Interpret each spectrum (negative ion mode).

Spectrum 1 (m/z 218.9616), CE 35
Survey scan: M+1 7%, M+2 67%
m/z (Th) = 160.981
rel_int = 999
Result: Best ion formula, uncertain: C8H5Cl2O3-. Some main peaks are unassigned, so the spectrum may be mixed. Retention 1948 s.

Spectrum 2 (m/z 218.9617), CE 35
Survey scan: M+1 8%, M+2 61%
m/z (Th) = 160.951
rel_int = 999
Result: Composition C8H5Cl2O3-; not identified further. Some main peaks are unassigned, so the spectrum may be mixed. Retention 1952 s.

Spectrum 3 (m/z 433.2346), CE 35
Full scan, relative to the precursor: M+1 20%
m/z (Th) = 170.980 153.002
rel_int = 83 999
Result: Best ion formula, uncertain: C21H38O7P-. This scan alone may not settle the call. Some main peaks are unassigned, so the spectrum may be mixed. Retention 1947 s.

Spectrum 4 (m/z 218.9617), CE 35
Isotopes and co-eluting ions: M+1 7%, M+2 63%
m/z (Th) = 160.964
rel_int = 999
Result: Best ion formula, uncertain: C8H5Cl2O3-. Some main peaks are unassigned, so the spectrum may be mixed. Retention 1955 s.

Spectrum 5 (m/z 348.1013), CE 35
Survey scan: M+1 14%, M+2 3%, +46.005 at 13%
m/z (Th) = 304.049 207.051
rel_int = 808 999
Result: Best ion formula, uncertain: C16H18N3O4S-. This scan alone may not settle the call. Some main peaks are unassigned, so the spectrum may be mixed. Retention 1957 s.

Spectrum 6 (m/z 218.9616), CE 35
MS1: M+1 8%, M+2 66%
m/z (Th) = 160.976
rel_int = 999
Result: Best ion formula, uncertain: C8H5Cl2O3-. Some main peaks are unassigned, so the spectrum may be mixed. Retention 1957 s.

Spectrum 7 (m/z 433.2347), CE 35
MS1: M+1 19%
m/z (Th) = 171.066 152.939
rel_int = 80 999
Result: Best ion formula, uncertain: C21H38O7P-. This scan alone may not settle the call. Some main peaks are unassigned, so the spectrum may be mixed. Retention 1951 s.

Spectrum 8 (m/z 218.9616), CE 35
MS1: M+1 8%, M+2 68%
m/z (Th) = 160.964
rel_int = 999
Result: Best ion formula, uncertain: C8H5Cl2O3-. Some main peaks are unassigned, so the spectrum may be mixed. Retention 1950 s.

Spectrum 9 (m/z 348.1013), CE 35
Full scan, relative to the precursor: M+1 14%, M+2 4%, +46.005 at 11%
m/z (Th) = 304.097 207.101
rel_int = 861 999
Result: Tentatively Ampicillin, CC1(C)SC2C(NC(=O)C(N)c3ccccc3)C(=O)N2C1C(=O)O or a related isomer (C16H19N3O4S, [M-H]-). This scan alone may not settle the call. Retention 1962 s.
Structure candidates for C16H19N3O4S [M-H]-, most likely first: Ampicillin, CC1(C)SC2C(NC(=O)C(N)c3ccccc3)C(=O)N2C1C(=O)O, p=54% | Penicillin T, CC1(C)SC2C(NC(=O)Cc3ccc(N)cc3)C(=O)N2C1C(=O)O, p=4% | other, p=42%

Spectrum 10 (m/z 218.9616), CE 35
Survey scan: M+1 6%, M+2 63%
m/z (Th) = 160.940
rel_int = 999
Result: Composition C8H5Cl2O3-; not identified further. This scan alone may not settle the call. Some main peaks are unassigned, so the spectrum may be mixed. Retention 1964 s.

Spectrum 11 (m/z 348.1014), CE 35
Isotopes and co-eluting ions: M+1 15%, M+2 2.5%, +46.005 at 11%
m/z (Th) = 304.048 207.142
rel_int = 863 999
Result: Best ion formula, uncertain: C16H18N3O4S-. This scan alone may not settle the call. Some main peaks are unassigned, so the spectrum may be mixed. Retention 1959 s.

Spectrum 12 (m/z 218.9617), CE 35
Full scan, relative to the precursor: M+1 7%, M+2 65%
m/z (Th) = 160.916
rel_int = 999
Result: Composition C8H5Cl2O3-; not identified further. This scan alone may not settle the call. Some main peaks are unassigned, so the spectrum may be mixed. Retention 1954 s.

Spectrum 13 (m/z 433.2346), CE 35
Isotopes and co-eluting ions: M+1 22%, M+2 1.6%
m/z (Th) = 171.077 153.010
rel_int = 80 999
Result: A weak lead: LPA 18:2, C21H39O7P, [M-H]-. This scan alone may not settle the call. Retention 1946 s.

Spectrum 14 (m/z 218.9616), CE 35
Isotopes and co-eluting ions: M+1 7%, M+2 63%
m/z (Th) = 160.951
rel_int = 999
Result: Composition C8H5Cl2O3-; not identified further. This scan alone may not settle the call. Some main peaks are unassigned, so the spectrum may be mixed. Retention 1962 s.

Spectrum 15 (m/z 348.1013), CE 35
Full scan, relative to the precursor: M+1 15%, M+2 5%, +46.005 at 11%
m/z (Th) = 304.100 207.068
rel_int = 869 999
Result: Tentatively Ampicillin, CC1(C)SC2C(NC(=O)C(N)c3ccccc3)C(=O)N2C1C(=O)O or a related isomer (C16H19N3O4S, [M-H]-). This scan alone may not settle the call. Retention 1964 s.
Fragment ions: 207.068 = C11H11O4- (C5H7N3S lost)
Structure candidates for C16H19N3O4S [M-H]-, most likely first: Ampicillin, CC1(C)SC2C(NC(=O)C(N)c3ccccc3)C(=O)N2C1C(=O)O, p=54% | Penicillin T, CC1(C)SC2C(NC(=O)Cc3ccc(N)cc3)C(=O)N2C1C(=O)O, p=4% | other, p=42%

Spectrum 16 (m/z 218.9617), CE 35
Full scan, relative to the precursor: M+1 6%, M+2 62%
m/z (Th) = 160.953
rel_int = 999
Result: Composition C8H5Cl2O3-; not identified further. Some main peaks are unassigned, so the spectrum may be mixed. Retention 1959 s.

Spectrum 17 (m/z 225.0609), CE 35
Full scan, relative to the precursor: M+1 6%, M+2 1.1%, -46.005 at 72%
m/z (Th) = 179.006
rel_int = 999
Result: Best ion formula, uncertain: C7H13O8-. Some main peaks are unassigned, so the spectrum may be mixed. Retention 1963 s.

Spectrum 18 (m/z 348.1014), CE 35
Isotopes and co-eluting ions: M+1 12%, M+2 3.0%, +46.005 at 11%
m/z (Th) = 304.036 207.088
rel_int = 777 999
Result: Tentatively Ampicillin, CC1(C)SC2C(NC(=O)C(N)c3ccccc3)C(=O)N2C1C(=O)O or a related isomer (C16H19N3O4S, [M-H]-). This scan alone may not settle the call. Retention 1955 s.
Structure candidates for C16H19N3O4S [M-H]-, most likely first: Ampicillin, CC1(C)SC2C(NC(=O)C(N)c3ccccc3)C(=O)N2C1C(=O)O, p=56% | CC1(C)SC2CN(NC(=O)Cc3ccccc3)C(=O)N2C1C(=O)O, p=6% | Penicillin T, CC1(C)SC2C(NC(=O)Cc3ccc(N)cc3)C(=O)N2C1C(=O)O, p=6% | cephradine, CC1=C(C(=O)O)N2C(=O)C(NC(=O)C(N)C3=CCC=CC3)C2SC1, p=4% | other, p=28%

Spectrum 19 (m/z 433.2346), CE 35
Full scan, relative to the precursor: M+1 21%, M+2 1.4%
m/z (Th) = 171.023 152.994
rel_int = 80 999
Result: Best ion formula, uncertain: C21H38O7P-. Some main peaks are unassigned, so the spectrum may be mixed. Retention 1949 s.

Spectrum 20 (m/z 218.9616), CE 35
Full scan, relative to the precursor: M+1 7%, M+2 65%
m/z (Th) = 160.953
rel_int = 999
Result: [M-H]- of C8H6Cl2O3; best candidate, uncertain: 2,4-Dichlorophenoxyacetic acid, O=C(O)COc1ccc(Cl)cc1Cl. Some main peaks are unassigned, so the spectrum may be mixed. Retention 1960 s.

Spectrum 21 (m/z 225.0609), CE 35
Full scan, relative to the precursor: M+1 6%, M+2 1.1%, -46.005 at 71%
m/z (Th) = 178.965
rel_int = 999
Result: Best ion formula, uncertain: C7H13O8-. Some main peaks are unassigned, so the spectrum may be mixed. Retention 1949 s.

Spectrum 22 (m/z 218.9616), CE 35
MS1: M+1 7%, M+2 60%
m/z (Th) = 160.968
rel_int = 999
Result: Best ion formula, uncertain: C8H5Cl2O3-. This scan alone may not settle the call. Some main peaks are unassigned, so the spectrum may be mixed. Retention 1947 s.

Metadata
Listed for the study as a whole: Jatropha curcas, blank sample
MS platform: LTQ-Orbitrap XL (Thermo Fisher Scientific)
Sample metadata: isolate: KDRI2022_SE15_JC0002; tissue: fruit; dev stage: stage 2; organism: Jatropha curcas
Data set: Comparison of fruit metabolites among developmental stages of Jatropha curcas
